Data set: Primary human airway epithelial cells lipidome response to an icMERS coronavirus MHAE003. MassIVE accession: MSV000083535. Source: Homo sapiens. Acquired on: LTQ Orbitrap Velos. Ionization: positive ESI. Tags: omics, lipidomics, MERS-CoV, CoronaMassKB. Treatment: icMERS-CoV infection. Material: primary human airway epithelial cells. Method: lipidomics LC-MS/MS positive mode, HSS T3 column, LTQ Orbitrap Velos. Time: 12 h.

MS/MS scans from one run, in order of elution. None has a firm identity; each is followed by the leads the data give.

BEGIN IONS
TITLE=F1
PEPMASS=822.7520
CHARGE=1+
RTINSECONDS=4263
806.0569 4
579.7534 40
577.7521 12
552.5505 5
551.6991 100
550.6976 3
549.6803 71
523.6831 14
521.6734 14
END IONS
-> Ion formula C51H100NO6+; adduct and structure open. This scan alone may not settle the call.

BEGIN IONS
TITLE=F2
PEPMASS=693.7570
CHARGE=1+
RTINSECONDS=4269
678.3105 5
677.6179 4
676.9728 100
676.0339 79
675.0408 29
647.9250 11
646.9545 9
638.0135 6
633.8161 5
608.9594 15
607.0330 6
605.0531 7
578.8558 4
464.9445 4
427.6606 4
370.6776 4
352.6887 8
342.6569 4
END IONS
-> Likely inorganic or metal-containing ion.

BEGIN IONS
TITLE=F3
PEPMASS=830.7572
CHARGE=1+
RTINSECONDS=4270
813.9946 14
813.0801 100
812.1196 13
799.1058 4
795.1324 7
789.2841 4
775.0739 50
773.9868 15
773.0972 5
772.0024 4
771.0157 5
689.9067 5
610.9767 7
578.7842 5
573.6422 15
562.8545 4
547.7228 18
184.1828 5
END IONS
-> Best ion formula, uncertain: C53H100NO5+. This scan alone may not settle the call.

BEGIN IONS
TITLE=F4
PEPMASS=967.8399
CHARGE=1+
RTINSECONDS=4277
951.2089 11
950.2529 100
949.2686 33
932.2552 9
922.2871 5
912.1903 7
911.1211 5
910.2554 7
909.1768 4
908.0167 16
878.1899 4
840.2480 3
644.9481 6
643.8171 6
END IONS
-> Best ion formula, uncertain: C61H111N2O6+. This ion alone may not settle the call.

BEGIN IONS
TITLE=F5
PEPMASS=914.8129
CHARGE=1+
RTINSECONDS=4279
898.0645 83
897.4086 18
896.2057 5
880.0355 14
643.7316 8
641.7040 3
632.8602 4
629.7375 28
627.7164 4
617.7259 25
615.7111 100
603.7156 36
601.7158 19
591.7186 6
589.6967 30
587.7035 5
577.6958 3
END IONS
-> Best ion formula, uncertain: C58H108NO6+.

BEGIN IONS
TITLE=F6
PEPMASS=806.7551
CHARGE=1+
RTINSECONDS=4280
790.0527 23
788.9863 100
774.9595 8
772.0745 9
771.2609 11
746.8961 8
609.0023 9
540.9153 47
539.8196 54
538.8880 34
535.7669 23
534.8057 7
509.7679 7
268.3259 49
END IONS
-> Best ion formula, uncertain: C51H100NO5+. This scan alone may not settle the call.

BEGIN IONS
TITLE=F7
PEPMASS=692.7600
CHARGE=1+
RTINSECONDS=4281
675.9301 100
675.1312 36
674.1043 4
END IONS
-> Likely inorganic or metal-containing ion.

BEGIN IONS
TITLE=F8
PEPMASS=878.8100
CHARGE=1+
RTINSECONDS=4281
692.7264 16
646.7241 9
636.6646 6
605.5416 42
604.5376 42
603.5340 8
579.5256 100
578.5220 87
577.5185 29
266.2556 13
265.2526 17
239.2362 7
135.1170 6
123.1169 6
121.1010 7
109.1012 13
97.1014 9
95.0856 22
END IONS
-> Best ion formula, uncertain: C55H106NO6+. The selected precursor is its M+2 isotope peak.
